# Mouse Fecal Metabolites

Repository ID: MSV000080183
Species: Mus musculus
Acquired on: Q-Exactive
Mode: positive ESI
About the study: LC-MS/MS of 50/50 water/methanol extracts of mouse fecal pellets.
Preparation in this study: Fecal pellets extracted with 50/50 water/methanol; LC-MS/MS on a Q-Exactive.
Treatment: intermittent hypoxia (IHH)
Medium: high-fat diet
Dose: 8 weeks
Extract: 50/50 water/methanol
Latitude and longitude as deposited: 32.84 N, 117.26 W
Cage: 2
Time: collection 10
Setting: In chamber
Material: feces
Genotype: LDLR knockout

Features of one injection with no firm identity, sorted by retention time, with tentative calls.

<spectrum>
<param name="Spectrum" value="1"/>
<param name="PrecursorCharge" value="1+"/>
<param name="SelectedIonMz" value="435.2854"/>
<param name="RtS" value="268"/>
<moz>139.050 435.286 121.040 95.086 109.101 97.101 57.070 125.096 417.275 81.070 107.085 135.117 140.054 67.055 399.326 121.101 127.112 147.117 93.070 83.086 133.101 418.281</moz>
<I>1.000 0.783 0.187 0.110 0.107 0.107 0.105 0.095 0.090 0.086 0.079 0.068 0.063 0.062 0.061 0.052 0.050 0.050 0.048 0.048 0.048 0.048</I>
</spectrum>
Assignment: Ion C24H39N2O5+, likely [M+H]+ of C24H38N2O5; structure open. This scan alone may not settle the call.
Peak formulas, by exact mass: 57.070 C4H9+ | 67.055 C5H7+ | 81.070 C6H9+ | 83.086 C6H11+ | 93.070 C7H9+ | 95.086 C7H11+ | 97.101 C7H13+ | 107.085 C8H11+ | 109.101 C8H13+ | 121.040 C6H5N2O+ | 121.101 C9H13+ | 125.096 C8H13O+ | 127.112 C8H15O+ | 133.101 C10H13+ | 135.117 C10H15+ | 139.050 C6H7N2O2+ | 147.117 C11H15+ | 417.275 C24H37N2O4+ (H2O lost) | 435.286 precursor

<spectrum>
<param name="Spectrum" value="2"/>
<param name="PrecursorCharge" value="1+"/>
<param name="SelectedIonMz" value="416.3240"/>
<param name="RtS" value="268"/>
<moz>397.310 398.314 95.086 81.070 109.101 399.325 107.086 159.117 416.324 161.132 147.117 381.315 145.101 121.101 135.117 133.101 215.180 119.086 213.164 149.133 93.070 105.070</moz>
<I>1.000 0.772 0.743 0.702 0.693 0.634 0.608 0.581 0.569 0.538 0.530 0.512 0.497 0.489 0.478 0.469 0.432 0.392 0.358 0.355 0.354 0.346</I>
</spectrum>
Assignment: Ion C27H43O3+, likely [M+H-2H2O]+ of C27H46O5; structure open. Likely class: Steroids and steroid derivatives. What was isolated is the M+1 isotope of that ion.

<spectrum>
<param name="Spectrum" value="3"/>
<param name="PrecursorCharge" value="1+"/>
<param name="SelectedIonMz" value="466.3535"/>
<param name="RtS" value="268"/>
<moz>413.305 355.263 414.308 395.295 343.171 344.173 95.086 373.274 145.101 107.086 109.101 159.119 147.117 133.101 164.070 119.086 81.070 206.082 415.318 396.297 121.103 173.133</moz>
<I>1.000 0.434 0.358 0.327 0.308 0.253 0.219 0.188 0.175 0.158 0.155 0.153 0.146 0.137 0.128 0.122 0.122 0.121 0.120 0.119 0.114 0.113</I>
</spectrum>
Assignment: Ion C27H48NO5+, likely [M+NH4]+ of C27H44O5; structure open. Likely class: Steroids and steroid derivatives.
Structure candidates for C27H44O5 [M+NH4]+, most likely first: 7beta,12alpha-Dihydroxy-3-oxo-5beta-cholestan-26-oic acid, CC(CCCC(C)C1CCC2C3C(O)CC4CC(=O)CCC4(C)C3CC(O)C12C)C(=O)O, p=0.21 | CC(CCC(O)C(C)C(=O)O)C1CCC2C3C(O)C=C4CC(O)CCC4(C)C3CCC12C, p=0.04 | C=CCC1C(O)C2C(CC(O)C3(C)C(C(C)CCC(=O)O)CCC23)C2(C)CCC(O)CC12, p=0.04 | not listed, p=0.71
Peak formulas, by exact mass: 81.070 C6H9+ | 95.086 C7H11+ | 107.086 C8H11+ | 109.101 C8H13+ | 119.086 C9H11+ | 133.101 C10H13+ | 145.101 C11H13+ | 147.117 C11H15+ | 164.070 C9H10NO2+ | 173.133 C13H17+ | 206.082 C11H12NO3+ | 355.263 C24H35O2+ | 373.274 C24H37O3+ (C3H11NO2 lost) | 395.295 C27H39O2+ (H9NO3 lost) | 413.305 C27H41O3+ (2 H2O + NH3 lost)

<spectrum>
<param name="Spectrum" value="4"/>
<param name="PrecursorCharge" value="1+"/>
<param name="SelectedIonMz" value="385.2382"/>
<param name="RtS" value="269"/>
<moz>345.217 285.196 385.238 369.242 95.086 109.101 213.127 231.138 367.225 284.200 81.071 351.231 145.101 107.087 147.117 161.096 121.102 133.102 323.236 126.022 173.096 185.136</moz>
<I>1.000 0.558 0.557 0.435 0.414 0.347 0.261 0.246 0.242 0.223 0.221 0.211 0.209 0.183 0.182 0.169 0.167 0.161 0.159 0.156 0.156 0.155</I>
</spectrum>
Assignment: Composition C24H33O4+; not identified further.
Peak formulas, by exact mass: 81.071 C6H9+ | 95.086 C7H11+ | 107.087 C8H11+ | 109.101 C8H13+ | 121.102 C9H13+ | 133.102 C10H13+ | 145.101 C11H13+ | 147.117 C11H15+ | 161.096 C11H13O+ | 173.096 C12H13O+ | 213.127 C15H17O+ | 231.138 C15H19O2+ | 323.236 C23H31O+ (CH2O3 lost) | 367.225 C24H31O3+ (H2O lost) | 385.238 precursor

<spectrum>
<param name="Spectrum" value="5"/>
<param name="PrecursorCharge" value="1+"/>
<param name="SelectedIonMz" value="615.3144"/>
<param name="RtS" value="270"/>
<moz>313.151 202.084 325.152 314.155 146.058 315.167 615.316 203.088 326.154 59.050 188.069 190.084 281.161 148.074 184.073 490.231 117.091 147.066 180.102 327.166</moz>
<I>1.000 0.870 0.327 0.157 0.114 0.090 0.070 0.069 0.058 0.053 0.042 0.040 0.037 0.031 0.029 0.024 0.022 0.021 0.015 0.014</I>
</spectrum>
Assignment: [M+Na]+ of C33H44N4O6, probably Urobilinogen, CCC1=C(C)C(Cc2[nH]c(Cc3[nH]c(CC4NC(=O)C(C)=C4CC)c(C)c3CCC(=O)O)c(CCC(=O)O)c2C)NC1=O. Likely class: Tetrapyrroles and derivatives.
Structure candidates for C33H44N4O6 [M+Na]+, most likely first: Urobilinogen, CCC1=C(C)C(Cc2[nH]c(Cc3[nH]c(CC4NC(=O)C(C)=C4CC)c(C)c3CCC(=O)O)c(CCC(=O)O)c2C)NC1=O, p=0.73 | CCC1=C(C)C(Cc2[nH]c(Cc3[nH]c(CC4NC(=O)C(CC)=C4C)c(C)c3CCC(=O)O)c(CCC(=O)O)c2C)NC1=O, p=0.08 | not listed, p=0.19
Peak formulas, by exact mass: 59.050 C3H7O+ | 146.058 C7H9NNaO+ | 188.069 C9H11NNaO2+ | 202.084 C10H13NNaO2+ | 615.316 precursor

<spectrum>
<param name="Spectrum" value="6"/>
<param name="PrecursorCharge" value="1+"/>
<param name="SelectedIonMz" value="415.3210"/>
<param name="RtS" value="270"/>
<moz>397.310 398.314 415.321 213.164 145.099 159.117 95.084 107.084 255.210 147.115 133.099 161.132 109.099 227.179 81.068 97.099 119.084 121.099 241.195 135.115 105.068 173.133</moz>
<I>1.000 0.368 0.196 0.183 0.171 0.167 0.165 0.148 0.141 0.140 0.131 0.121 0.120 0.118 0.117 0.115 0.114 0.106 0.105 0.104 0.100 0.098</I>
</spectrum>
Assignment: Composition C27H43O3+; not identified further. Likely class: Steroids and steroid derivatives. This scan alone may not settle the call.
Peak formulas, by exact mass: 159.117 C12H15+ | 161.132 C12H17+ | 173.133 C13H17+ | 213.164 C16H21+ | 227.179 C17H23+ | 241.195 C18H25+ | 255.210 C19H27+ | 397.310 C27H41O2+ (H2O lost) | 415.321 precursor

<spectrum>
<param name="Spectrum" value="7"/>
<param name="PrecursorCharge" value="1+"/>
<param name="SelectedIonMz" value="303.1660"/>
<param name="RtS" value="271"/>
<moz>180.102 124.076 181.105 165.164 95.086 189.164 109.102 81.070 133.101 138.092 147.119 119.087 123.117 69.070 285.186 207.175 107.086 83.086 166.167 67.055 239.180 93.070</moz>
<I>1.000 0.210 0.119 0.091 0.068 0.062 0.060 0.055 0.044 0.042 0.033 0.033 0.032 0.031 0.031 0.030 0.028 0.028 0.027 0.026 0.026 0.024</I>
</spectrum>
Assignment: Fragments with one fitting formula: 165.164 C12H21+, 109.102 C8H13+, 95.086 C7H11+, 81.070 C6H9+.

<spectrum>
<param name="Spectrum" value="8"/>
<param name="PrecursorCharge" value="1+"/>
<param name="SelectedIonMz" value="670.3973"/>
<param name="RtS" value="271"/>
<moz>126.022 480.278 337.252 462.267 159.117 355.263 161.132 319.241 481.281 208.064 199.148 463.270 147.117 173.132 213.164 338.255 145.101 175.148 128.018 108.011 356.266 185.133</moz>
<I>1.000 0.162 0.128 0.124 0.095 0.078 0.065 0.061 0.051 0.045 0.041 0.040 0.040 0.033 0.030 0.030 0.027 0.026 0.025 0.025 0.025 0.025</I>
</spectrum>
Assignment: Ion formula probably C35H60NO9S+.
Peak formulas, by exact mass: 126.022 C2H8NO3S+ | 159.117 C12H15+ | 161.132 C12H17+ | 199.148 C15H19+ | 208.064 C7H14NO4S+ | 319.241 C24H31+ | 337.252 C24H33O+ | 355.263 C24H35O2+ | 480.278 C26H42NO5S+

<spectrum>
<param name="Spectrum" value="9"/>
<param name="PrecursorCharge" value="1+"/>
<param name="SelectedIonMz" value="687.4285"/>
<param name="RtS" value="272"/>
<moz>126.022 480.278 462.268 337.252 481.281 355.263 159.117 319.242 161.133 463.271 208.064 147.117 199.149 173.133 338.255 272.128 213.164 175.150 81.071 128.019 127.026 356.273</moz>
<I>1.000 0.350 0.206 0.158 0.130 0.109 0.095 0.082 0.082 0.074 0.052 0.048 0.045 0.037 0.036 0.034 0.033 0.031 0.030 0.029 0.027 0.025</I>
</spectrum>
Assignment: Fragments with one fitting formula: 161.133 C12H17+, 159.117 C12H15+.

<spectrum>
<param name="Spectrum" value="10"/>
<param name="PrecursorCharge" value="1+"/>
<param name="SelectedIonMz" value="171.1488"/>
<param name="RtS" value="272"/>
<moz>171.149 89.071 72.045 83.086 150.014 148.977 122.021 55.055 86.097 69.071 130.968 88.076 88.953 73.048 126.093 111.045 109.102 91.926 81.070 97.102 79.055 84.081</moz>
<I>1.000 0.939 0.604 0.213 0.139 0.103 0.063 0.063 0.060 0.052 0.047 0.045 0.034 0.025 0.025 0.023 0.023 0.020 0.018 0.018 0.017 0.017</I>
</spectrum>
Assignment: [M+H]+ of C9H18N2O; best candidate, uncertain: 3-Cyclohexyl-1,1-dimethylurea, CN(C)C(=O)NC1CCCCC1.
Structure candidates for C9H18N2O [M+H]+, most likely first: 3-Cyclohexyl-1,1-dimethylurea, CN(C)C(=O)NC1CCCCC1, p=0.62 | not listed, p=0.38
Peak formulas, by exact mass: 55.055 C4H7+ | 69.071 C5H9+ | 72.045 C3H6NO+ (C6H13N lost) | 83.086 C6H11+ (C3H8N2O lost) | 86.097 C5H12N+ (C4H7NO lost) | 88.076 C4H10NO+ (C5H9N lost) | 89.071 C3H9N2O+ (C6H10 lost) | 171.149 precursor

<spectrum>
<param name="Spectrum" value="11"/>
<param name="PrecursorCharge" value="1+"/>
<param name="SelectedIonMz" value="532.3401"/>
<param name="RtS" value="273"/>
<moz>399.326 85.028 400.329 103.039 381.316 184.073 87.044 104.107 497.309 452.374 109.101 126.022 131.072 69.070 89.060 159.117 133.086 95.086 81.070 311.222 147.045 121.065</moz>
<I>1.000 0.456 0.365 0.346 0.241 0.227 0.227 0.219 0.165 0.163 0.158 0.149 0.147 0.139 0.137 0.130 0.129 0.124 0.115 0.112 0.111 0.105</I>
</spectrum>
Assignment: Losses from the precursor: HPO3 to 452.374. Fragments with one fitting formula: 159.117 C12H15+, 109.101 C8H13+, 104.107 C5H14NO+, 103.039 C4H7O3+, 95.086 C7H11+, 89.060 C4H9O2+, 87.044 C4H7O2+, 85.028 C4H5O2+, 81.070 C6H9+, 69.070 C5H9+. Often a marker: 104.107 (choline); isomers are possible.

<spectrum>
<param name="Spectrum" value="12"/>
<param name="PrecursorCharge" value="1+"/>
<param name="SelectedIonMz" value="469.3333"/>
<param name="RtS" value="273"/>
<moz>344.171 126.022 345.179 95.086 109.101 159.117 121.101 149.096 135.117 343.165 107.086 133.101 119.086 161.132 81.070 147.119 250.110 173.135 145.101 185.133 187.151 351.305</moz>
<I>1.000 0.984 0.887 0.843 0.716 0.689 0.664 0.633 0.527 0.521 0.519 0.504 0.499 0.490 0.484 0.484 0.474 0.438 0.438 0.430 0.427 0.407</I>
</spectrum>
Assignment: Ion C30H45O4+, likely [M+H]+ of C30H44O4; structure open. This scan alone may not settle the call.
Peak formulas, by exact mass: 81.070 C6H9+ | 95.086 C7H11+ | 107.086 C8H11+ | 109.101 C8H13+ | 119.086 C9H11+ | 121.101 C9H13+ | 133.101 C10H13+ | 135.117 C10H15+ | 145.101 C11H13+ | 149.096 C10H13O+ | 159.117 C12H15+ | 161.132 C12H17+ | 185.133 C14H17+ | 351.305 C26H39+

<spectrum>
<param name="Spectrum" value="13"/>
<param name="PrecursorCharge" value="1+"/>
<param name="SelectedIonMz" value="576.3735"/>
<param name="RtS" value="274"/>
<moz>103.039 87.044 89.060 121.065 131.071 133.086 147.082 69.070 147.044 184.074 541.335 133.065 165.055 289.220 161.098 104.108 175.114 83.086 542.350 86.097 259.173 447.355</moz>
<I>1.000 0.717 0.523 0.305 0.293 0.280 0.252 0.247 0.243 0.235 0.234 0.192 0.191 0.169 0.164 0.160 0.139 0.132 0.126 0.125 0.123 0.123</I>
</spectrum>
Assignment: Ion C29H54NO10+, likely [M+NH4]+ of C29H50O10; structure open.
Peak formulas, by exact mass: 69.070 C5H9+ | 83.086 C6H11+ | 87.044 C4H7O2+ | 89.060 C4H9O2+ | 103.039 C4H7O3+ | 121.065 C8H9O+ | 131.071 C6H11O3+ | 133.065 C9H9O+ | 133.086 C6H13O3+ | 147.044 C9H7O2+ | 165.055 C9H9O3+ | 184.074 C9H12O4+• | 541.335 C29H49O9+ (H2O + NH3 lost)

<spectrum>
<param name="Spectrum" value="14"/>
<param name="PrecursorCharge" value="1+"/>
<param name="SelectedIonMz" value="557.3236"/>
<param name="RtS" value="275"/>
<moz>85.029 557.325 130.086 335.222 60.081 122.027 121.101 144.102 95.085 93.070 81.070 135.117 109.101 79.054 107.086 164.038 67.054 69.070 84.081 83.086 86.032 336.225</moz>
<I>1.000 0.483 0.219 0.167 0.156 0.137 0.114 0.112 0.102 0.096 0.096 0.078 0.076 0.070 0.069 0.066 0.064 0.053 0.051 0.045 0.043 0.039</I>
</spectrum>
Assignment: Fragments with one fitting formula: 135.117 C10H15+, 121.101 C9H13+, 109.101 C8H13+, 107.086 C8H11+, 95.085 C7H11+, 93.070 C7H9+, 85.029 C4H5O2+, 84.081 C5H10N+, 81.070 C6H9+, 79.054 C6H7+, 69.070 C5H9+, 67.054 C5H7+, 60.081 C3H10N+. Often a marker: 85.029 (the acylcarnitine marker); isomers are possible.

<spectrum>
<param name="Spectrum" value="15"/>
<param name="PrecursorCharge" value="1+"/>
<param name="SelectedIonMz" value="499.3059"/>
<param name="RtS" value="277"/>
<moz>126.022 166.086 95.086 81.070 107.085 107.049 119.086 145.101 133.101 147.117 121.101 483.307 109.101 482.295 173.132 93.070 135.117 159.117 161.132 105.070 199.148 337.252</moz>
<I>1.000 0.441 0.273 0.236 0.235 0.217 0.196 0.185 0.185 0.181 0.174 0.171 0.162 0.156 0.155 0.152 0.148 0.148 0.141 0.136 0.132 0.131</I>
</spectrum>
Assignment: Ion formula probably C28H44NaO6+. The call may need more than this one scan.
Peak formulas, by exact mass: 81.070 C6H9+ | 93.070 C7H9+ | 95.086 C7H11+ | 105.070 C8H9+ | 107.049 C7H7O+ | 107.085 C8H11+ | 109.101 C8H13+ | 119.086 C9H11+ | 121.101 C9H13+ | 133.101 C10H13+ | 135.117 C10H15+ | 145.101 C11H13+ | 147.117 C11H15+ | 159.117 C12H15+ | 161.132 C12H17+ | 173.132 C13H17+ | 199.148 C15H19+

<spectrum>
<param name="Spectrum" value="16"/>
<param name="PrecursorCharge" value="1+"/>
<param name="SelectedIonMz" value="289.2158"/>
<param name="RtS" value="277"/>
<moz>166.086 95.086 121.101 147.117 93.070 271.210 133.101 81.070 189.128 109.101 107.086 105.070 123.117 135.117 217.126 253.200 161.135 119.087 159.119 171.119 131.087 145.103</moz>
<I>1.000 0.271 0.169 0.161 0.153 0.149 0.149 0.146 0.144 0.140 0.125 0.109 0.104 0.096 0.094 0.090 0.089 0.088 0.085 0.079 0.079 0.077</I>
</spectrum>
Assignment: Composition C19H29O2+; not identified further.
Structure candidates, most likely first: Oxandrolone, CC12COC(=O)CC1CCC1C2CCC2(C)C1CCC2(C)O as [M+H-H2O]+, p=0.10 | 16-alpha-hydroxyandrosterone, CC12CCC3C(CCC4CC(O)CCC43C)C1CC(O)C2=O as [M+H-H2O]+, p=0.07 | CC12CCC3C(CCC4CCCCC43C)C1CC(=O)C2=O as [M+H]+, p=0.07 | CC1(C)CCC2=C1CCC1C2CCC2CC(=O)OCC21C as [M+H]+, p=0.04 | CC12CCCC1C1CCC3CC(=O)CC(=O)C3(C)C1CC2 as [M+H]+, p=0.04 | not listed, p=0.68
Peak formulas, by exact mass: 81.070 C6H9+ | 93.070 C7H9+ | 95.086 C7H11+ | 105.070 C8H9+ | 107.086 C8H11+ | 109.101 C8H13+ | 121.101 C9H13+ | 123.117 C9H15+ | 133.101 C10H13+ | 135.117 C10H15+ | 147.117 C11H15+ | 189.128 C13H17O+

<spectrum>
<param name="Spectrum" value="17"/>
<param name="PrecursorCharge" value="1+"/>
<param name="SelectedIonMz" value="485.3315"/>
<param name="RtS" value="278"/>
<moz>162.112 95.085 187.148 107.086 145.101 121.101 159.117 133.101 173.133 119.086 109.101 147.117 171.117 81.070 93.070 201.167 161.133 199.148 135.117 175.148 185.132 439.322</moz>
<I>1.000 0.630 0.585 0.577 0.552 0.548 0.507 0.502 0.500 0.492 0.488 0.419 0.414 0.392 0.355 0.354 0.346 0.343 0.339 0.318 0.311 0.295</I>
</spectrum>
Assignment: Fragments with one fitting formula: 173.133 C13H17+, 171.117 C13H15+, 161.133 C12H17+, 159.117 C12H15+, 147.117 C11H15+, 145.101 C11H13+, 135.117 C10H15+, 133.101 C10H13+, 121.101 C9H13+, 119.086 C9H11+, 109.101 C8H13+, 107.086 C8H11+, 95.085 C7H11+, 93.070 C7H9+, 81.070 C6H9+. Candidate ion formulas, none certain: C24H45N4O6+ (score 0.17, explains 96%).

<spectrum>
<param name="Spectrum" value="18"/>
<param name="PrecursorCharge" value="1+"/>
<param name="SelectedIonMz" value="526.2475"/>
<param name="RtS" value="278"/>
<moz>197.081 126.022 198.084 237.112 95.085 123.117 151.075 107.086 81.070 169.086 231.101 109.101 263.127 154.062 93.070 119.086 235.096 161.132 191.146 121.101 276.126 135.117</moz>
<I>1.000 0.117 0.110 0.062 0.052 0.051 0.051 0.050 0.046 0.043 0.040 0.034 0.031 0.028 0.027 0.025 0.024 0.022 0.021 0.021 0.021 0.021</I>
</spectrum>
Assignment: Candidate ion formulas, none certain: C26H40NO8S+ (score 0.51, explains 93%). Assuming C26H40NO8S+: peaks explained: 237.112 C13H17O4+, 197.081 C10H13O4+, 169.086 C9H13O3+, 151.075 C9H11O2+, 126.022 C2H8NO3S+, 123.117 C9H15+, 107.086 C8H11+, 95.085 C7H11+, 81.070 C6H9+.

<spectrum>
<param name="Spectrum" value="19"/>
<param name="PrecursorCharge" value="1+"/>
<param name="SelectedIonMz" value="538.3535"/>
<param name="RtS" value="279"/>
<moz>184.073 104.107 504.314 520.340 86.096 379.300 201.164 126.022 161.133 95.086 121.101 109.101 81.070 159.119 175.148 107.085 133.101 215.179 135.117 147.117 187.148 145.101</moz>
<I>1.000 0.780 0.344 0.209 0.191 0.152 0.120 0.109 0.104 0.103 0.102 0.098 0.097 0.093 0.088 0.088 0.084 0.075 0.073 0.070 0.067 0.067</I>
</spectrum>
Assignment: Ion C26H53NO8P+, likely [M+H]+ of C26H52NO8P; structure open. Likely class: Glycerophospholipids. This scan alone may not settle the call.
Peak formulas, by exact mass: 81.070 C6H9+ | 86.096 C5H12N+ | 95.086 C7H11+ | 104.107 C5H14NO+ | 107.085 C8H11+ | 109.101 C8H13+ | 121.101 C9H13+ | 133.101 C10H13+ | 135.117 C10H15+ | 145.101 C11H13+ | 147.117 C11H15+ | 161.133 C12H17+ | 175.148 C13H19+ | 184.073 C5H15NO4P+ | 187.148 C14H19+ | 201.164 C15H21+ | 215.179 C16H23+ | 520.340 C26H51NO7P+ (H2O lost)

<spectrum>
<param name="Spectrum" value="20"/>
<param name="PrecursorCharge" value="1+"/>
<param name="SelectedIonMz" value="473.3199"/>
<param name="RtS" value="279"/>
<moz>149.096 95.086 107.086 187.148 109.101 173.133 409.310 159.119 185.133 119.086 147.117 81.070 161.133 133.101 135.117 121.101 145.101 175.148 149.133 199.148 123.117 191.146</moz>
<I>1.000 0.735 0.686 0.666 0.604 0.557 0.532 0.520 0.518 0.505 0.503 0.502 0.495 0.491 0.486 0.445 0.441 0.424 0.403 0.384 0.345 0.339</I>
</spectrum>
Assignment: Fragments with one fitting formula: 173.133 C13H17+, 161.133 C12H17+, 149.133 C11H17+, 147.117 C11H15+, 145.101 C11H13+, 135.117 C10H15+, 133.101 C10H13+, 123.117 C9H15+, 121.101 C9H13+, 119.086 C9H11+, 109.101 C8H13+, 107.086 C8H11+, 95.086 C7H11+, 81.070 C6H9+.

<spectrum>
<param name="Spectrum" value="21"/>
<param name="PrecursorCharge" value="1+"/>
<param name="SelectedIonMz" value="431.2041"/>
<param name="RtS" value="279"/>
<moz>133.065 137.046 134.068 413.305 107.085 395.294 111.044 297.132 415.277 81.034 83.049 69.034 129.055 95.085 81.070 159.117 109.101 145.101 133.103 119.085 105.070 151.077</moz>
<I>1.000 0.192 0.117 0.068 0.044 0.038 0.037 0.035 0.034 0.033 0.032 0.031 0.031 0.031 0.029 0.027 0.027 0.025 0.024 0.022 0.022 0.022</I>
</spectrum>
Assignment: Ion formula probably C24H31O7+. This scan alone may not settle the call.
Peak formulas, by exact mass: 107.085 C8H11+ | 133.065 C9H9O+

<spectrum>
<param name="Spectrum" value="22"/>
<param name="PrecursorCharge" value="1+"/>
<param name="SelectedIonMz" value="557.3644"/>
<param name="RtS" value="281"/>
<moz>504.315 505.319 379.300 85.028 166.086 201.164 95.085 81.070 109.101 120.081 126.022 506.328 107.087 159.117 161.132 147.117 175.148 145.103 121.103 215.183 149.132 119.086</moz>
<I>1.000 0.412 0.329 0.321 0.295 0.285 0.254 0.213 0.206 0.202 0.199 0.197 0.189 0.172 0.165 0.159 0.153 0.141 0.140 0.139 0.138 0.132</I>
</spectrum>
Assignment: Ion C29H53N2O6S+, likely [M+NH4]+ of C29H49NO6S; structure open. Likely class: Steroids and steroid derivatives.
Peak formulas, by exact mass: 81.070 C6H9+ | 85.028 C4H5O2+ | 95.085 C7H11+ | 107.087 C8H11+ | 109.101 C8H13+ | 119.086 C9H11+ | 120.081 C8H10N+ | 121.103 C9H13+ | 126.022 C2H8NO3S+ | 147.117 C11H15+ | 149.132 C11H17+ | 159.117 C12H15+ | 161.132 C12H17+ | 166.086 C9H12NO2+ | 175.148 C13H19+ | 201.164 C15H21+ | 215.183 C13H27S+ | 504.315 C29H46NO4S+ (2 H2O + NH3 lost)
